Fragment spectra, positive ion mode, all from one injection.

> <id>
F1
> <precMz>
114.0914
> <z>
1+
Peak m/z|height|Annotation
55.055|0.102|C4H7+ loss of C2H5NO
56.050|0.251|C3H6N+ loss of C3H6O
58.066|0.128|C3H8N+ loss of C3H4O
59.061|0.037|
69.045|0.175|
70.066|0.500|C4H8N+ loss of C2H4O
72.081|0.832|C4H10N+ loss of C2H2O
73.076|0.553|
74.060|0.036|
74.097|0.973|
79.055|0.045|C6H7+ loss of H2O + NH3
86.060|0.095|C4H8NO+ loss of C2H4
86.084|0.043|
95.061|0.067|
96.081|0.383|C6H10N+ loss of H2O
97.076|0.151|
97.084|0.039|
98.060|0.056|C5H8NO+ loss of CH4
98.096|0.132|
114.091|1.000|precursor
Call: Likely formula C6H11NO ([M+H]+, ion C6H12NO+). Estimated probability 0.74. Eluted at 7.1 min.

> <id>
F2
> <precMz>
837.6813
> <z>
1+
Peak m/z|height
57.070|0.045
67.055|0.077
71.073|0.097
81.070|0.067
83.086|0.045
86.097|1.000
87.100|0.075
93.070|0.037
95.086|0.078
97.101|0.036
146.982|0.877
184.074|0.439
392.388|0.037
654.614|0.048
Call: Fragments with one fitting formula: 95.086 C7H11+, 86.097 C5H12N+, 81.070 C6H9+, 67.055 C5H7+. Eluted at 6.8 min.

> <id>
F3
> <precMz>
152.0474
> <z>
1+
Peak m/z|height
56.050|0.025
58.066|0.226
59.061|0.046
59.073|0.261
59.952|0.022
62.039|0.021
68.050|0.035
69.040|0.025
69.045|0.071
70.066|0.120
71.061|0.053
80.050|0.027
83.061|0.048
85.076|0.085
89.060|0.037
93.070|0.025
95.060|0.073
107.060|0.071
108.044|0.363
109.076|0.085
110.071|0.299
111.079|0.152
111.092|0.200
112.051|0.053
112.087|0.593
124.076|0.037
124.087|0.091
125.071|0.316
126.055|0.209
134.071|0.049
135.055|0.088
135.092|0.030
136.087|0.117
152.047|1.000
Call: Tentative composition C6H11KNO+. This ion alone may not settle the call. Much of the strong signal is not assigned to this ion. Eluted at 7.0 min.

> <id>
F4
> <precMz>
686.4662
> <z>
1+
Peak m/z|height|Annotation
57.070|0.119|C4H9+
62.938|0.034|
67.055|0.036|
69.056|0.036|
69.070|0.035|
71.086|0.115|C5H11+
76.937|0.036|
77.100|0.035|
81.070|0.097|C6H9+
83.049|0.094|C5H7O+
83.086|0.066|C6H11+
95.086|0.187|C7H11+
107.049|0.175|C7H7O+
109.101|0.092|C8H13+
123.117|0.054|C9H15+
127.898|0.039|
149.060|0.135|C9H9O2+
161.917|0.050|
163.112|0.134|C11H15O+
173.081|0.074|C8H13O4+
219.174|0.311|C15H23O+
261.326|0.041|
279.123|1.000|C15H19O5+
280.127|0.172|
335.185|0.144|C19H27O5+
445.186|0.173|C24H29O8+
594.109|0.045|
607.274|0.041|
610.217|0.051|
635.982|0.044|
655.959|0.051|
Call: Likely formula C40H60O8 ([M+NH4]+, ion C40H64NO8+). Likely class: Benzene and substituted derivatives. Estimated probability 0.83. Eluted at 7.0 min.
Ranked candidates for C40H60O8 [M+NH4]+: CC(C)(C)c1cc(CCC(=O)OCC2(COC(=O)CCc3cc(C(C)(C)C)c(O)c(C(C)(C)C)c3)COCOC2)cc(C(C)(C)C)c1O (in silico): 14%; CC(COC=O)(COC(=O)CCc1cc(C(C)(C)C)c(O)c(C(C)(C)C)c1)COC(=O)CCc1cc(C(C)(C)C)c(O)c(C(C)(C)C)c1: 5%; other: 81%

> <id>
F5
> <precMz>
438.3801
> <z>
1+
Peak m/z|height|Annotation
57.070|0.048|C4H9+
60.078|0.045|
89.060|1.000|
95.086|0.075|C7H11+
133.086|0.726|
134.942|0.058|
177.112|0.065|
195.123|0.094|C8H19O5+
239.149|0.365|C10H23O6+
254.965|0.054|
303.695|0.055|
376.127|0.051|
387.861|0.051|
Call: Likely formula C23H48O6 ([M+NH4]+, ion C23H52NO6+). Likely class: Organooxygen compounds. Estimated probability 0.88. Eluted at 7.0 min.
Ranked candidates for C23H48O6 [M+NH4]+: 2-[2-[2-[2-(2-tridecoxyethoxy)ethoxy]ethoxy]ethoxy]ethanol, CCCCCCCCCCCCCOCCOCCOCCOCCOCCO: 13%; CCCCCCCCCCCC(C)OCCOCCOCCOCCOCCO (in silico): 8%; CCCCCCCC(CCCCC)OCCOCCOCCOCCOCCO: 3%; other: 76%

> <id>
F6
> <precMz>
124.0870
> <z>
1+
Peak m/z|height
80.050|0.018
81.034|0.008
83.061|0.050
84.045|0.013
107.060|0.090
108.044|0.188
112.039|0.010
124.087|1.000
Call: Likely formula C6H9N3 ([M+H]+, ion C6H10N3+). Eluted at 6.9 min.

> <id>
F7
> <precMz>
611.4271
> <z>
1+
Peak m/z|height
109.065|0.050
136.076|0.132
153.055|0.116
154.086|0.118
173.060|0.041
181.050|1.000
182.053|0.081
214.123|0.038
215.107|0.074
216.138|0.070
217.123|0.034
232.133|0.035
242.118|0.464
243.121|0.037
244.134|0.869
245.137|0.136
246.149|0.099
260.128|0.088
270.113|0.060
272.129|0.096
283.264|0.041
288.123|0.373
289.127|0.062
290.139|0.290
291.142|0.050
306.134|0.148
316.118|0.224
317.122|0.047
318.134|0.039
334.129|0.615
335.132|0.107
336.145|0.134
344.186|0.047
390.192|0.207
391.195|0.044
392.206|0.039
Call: Fragments with one fitting formula: 154.086 C8H12NO2+, 153.055 C8H9O3+, 136.076 C8H10NO+. Eluted at 6.9 min.

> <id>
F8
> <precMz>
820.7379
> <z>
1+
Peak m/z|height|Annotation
55.055|0.190|C4H7+
57.070|0.670|C4H9+
67.055|0.463|C5H7+
69.070|0.388|C5H9+
71.086|0.372|C5H11+
79.054|0.122|C6H7+
81.070|0.799|C6H9+
82.073|0.059|
83.086|0.484|C6H11+
85.101|0.238|C6H13+
93.070|0.159|C7H9+
95.086|1.000|C7H11+
96.089|0.065|
97.101|0.320|C7H13+
99.080|0.048|C6H11O+
107.086|0.122|C8H11+
109.101|0.560|C8H13+
110.104|0.052|
111.117|0.097|C8H15+
119.086|0.046|C9H11+
121.101|0.190|C9H13+
123.117|0.192|C9H15+
135.117|0.184|C10H15+
137.132|0.072|C10H17+
149.132|0.040|C11H17+
163.148|0.047|C12H19+
183.175|0.089|C12H23O+
184.073|0.142|C9H12O4+•
265.253|0.063|C18H33O+
520.445|0.045|
521.456|0.316|C33H61O4+
522.460|0.167|
523.470|0.087|
524.477|0.047|
549.486|0.064|
556.482|0.035|
Call: Likely formula C51H94O6 ([M+NH4]+, ion C51H98NO6+). Estimated probability 0.78. Eluted at 6.9 min.

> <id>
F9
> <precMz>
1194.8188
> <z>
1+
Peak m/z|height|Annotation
83.049|0.092|C5H7O+
107.049|0.141|C7H7O+ hydroxybenzyl
149.060|0.100|C9H9O2+
163.112|0.334|C11H15O+
205.122|0.086|C13H17O2+
219.175|1.000|C15H23O+ (*Cc1cc(C(C)(C)C)c(O)c(C(C)(C)C)c1)
220.178|0.105|
259.170|0.152|C17H23O2+
260.173|0.091|
Call: Likely Antioxidant 1010, CC(C)(C)c1cc(CCC(=O)OCC(COC(=O)CCc2cc(C(C)(C)C)c(O)c(C(C)(C)C)c2)(COC(=O)CCc2cc(C(C)(C)C)c(O)c(C(C)(C)C)c2)COC(=O)CCc2cc(C(C)(C)C)c(O)c(C(C)(C)C)c2)cc(C(C)(C)C)c1O (C73H108O12, [M+NH4]+). Estimated probability 0.73. Eluted at 7.0 min.
Ranked candidates for C73H108O12 [M+NH4]+: Antioxidant 1010, CC(C)(C)c1cc(CCC(=O)OCC(COC(=O)CCc2cc(C(C)(C)C)c(O)c(C(C)(C)C)c2)(COC(=O)CCc2cc(C(C)(C)C)c(O)c(C(C)(C)C)c2)COC(=O)CCc2cc(C(C)(C)C)c(O)c(C(C)(C)C)c2)cc(C(C)(C)C)c1O: 73%; other: 27%

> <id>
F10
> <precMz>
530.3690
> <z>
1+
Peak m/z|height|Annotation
133.065|0.038|
135.081|0.055|C9H11O+
153.055|0.084|C8H9O3+
161.060|0.143|C10H9O2+
163.075|0.341|C10H11O2+
179.070|0.105|C10H11O3+
181.050|0.774|C9H9O4+
181.086|0.107|C10H13O3+
182.053|0.064|
189.055|0.051|C11H9O3+
191.070|0.081|C11H11O3+
207.065|0.320|C11H11O4+
208.069|0.040|
209.081|0.454|C11H13O4+
210.084|0.047|
225.076|0.174|C11H13O5+
235.060|0.240|C12H11O5+
235.134|0.040|C14H19O3+
236.064|0.041|
253.071|1.000|C12H13O6+
254.074|0.113|
263.128|0.153|C15H19O4+
264.130|0.037|
271.081|0.036|
281.139|0.064|C15H21O5+
309.133|0.289|
310.137|0.056|
337.201|0.039|
383.207|0.050|
439.269|0.087|
Call: Likely formula C28H48O8 ([M+NH4]+, ion C28H52NO8+). Estimated probability 0.87. Eluted at 6.9 min.

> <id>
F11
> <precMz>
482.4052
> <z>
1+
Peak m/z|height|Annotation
51.050|0.051|
85.981|0.068|
87.044|0.070|C4H7O2+
89.060|1.000|
94.938|0.070|
94.945|0.064|
120.094|0.064|
133.086|0.474|
139.886|0.087|
164.947|0.067|
177.112|0.189|
178.091|0.066|
223.922|0.076|
236.738|0.078|
283.175|0.280|C12H27O7+
284.179|0.085|
310.330|0.086|
318.749|0.071|
414.453|0.075|
425.409|0.085|
435.513|0.073|
446.260|0.082|
Call: Likely formula C25H52O7 ([M+NH4]+, ion C25H56NO7+). This scan alone may not settle the call. Estimated probability 0.84. Eluted at 7.1 min.
Ranked candidates for C25H52O7 [M+NH4]+: CCCCCCCCCCCCCOCCOCCOCCOCCOCCOCCO: 22%; CCCCCCCCCCCC(C)OCCOCCOCCOCCOCCOCCO (in silico): 6%; other: 72%

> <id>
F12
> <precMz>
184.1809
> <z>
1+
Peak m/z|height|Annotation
70.065|0.079|C4H8N+
72.081|0.950|C4H10N+
73.085|0.046|
74.938|0.057|
84.044|0.036|
96.081|0.173|C6H10N+ loss of C4H12N2
97.076|0.033|
98.097|0.219|C6H12N+ loss of C4H10N2
98.961|0.039|
100.112|0.040|
107.061|0.039|
111.962|0.034|
112.100|0.033|
113.107|1.000|C6H13N2+ loss of C4H9N
114.091|0.477|
114.111|0.075|
114.957|0.227|
115.964|0.155|
116.972|0.160|
117.980|0.291|
121.076|0.073|
124.039|0.032|
126.055|0.070|
130.941|0.032|
132.967|0.119|
139.123|0.091|C8H15N2+ loss of C2H7N
139.988|0.074|
140.126|0.036|
141.139|0.299|C8H17N2+ loss of C2H5N
142.123|0.059|
143.959|0.044|
144.065|0.054|
149.071|0.124|
161.970|0.085|
167.082|0.081|
184.181|0.058|precursor
Call: Tentative composition C10H22N3+. Estimated probability 0.56. Eluted at 7.0 min.
Ranked candidates for C10H23N3O [M+H-H2O]+: N-[4-(4-aminobutylamino)butyl]acetamide, CC(=O)NCCCCNCCCCN: 10%; other: 90%

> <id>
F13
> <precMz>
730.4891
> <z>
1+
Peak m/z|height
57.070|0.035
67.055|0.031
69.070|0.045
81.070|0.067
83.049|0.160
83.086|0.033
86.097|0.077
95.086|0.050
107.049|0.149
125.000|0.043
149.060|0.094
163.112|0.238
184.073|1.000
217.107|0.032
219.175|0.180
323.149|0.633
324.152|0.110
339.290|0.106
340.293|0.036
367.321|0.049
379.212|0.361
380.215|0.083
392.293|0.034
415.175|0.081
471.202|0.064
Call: Formula candidates: C42H68NO9+ (87% of fragment height). Top candidate: [M+H]+ of C42H67NO9. If C42H68NO9+: fragment formulas: 415.175 C23H27O7+, 379.212 C21H31O6+, 367.321 C23H43O3+, 339.290 C21H39O3+, 323.149 C17H23O6+, 219.175 C15H23O+, 163.112 C11H15O+, 149.060 C9H9O2+, 107.049 C7H7O+, 95.086 C7H11+, 86.097 C5H12N+, 83.049 C5H7O+, 81.070 C6H9+, 69.070 C5H9+. Eluted at 6.8 min.

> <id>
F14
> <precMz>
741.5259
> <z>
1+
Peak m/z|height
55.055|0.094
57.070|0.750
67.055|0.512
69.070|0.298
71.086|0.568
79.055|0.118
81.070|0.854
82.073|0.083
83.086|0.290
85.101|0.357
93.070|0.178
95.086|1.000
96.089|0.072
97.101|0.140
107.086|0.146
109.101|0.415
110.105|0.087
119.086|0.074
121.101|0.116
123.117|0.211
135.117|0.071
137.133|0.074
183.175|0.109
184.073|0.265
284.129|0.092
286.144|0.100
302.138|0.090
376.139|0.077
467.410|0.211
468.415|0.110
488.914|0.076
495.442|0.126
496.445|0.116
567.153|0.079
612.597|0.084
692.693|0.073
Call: Fragments with one fitting formula: 137.133 C10H17+, 135.117 C10H15+, 123.117 C9H15+, 121.101 C9H13+, 119.086 C9H11+, 109.101 C8H13+, 107.086 C8H11+, 97.101 C7H13+, 95.086 C7H11+, 93.070 C7H9+, 85.101 C6H13+, 83.086 C6H11+, 81.070 C6H9+, 79.055 C6H7+, 71.086 C5H11+, 69.070 C5H9+, 67.055 C5H7+. Eluted at 7.1 min.

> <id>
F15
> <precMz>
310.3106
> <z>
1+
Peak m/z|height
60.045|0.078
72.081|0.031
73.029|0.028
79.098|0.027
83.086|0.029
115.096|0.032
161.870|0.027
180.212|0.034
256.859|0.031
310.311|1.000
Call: Likely formula C20H39NO ([M+H]+, ion C20H40NO+). Eluted at 7.1 min.

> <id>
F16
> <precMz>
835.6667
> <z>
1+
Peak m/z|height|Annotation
57.070|0.093|C4H9+
67.055|0.065|C5H7+
69.070|0.033|
71.073|0.083|
71.086|0.042|C5H11+
81.070|0.105|C6H9+
81.950|0.033|
83.086|0.047|C6H11+
85.102|0.038|
86.097|1.000|C5H12N+
87.100|0.054|
89.012|0.030|
95.086|0.075|C7H11+
109.101|0.064|C8H13+
116.935|0.031|
121.101|0.044|C9H13+
146.982|0.841|C2H5NaO4P+
164.811|0.033|
168.046|0.035|
184.074|0.345|
185.078|0.036|
239.733|0.040|
323.052|0.040|
345.065|0.031|
377.076|0.036|
462.046|0.036|
Call: Tentative composition C47H93N2NaO6P+. Estimated probability 0.65. Eluted at 6.9 min.

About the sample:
Organism or sample type: Homo sapiens
Mass spectrometer: Q Exactive
This injection: material: human milk
Accession: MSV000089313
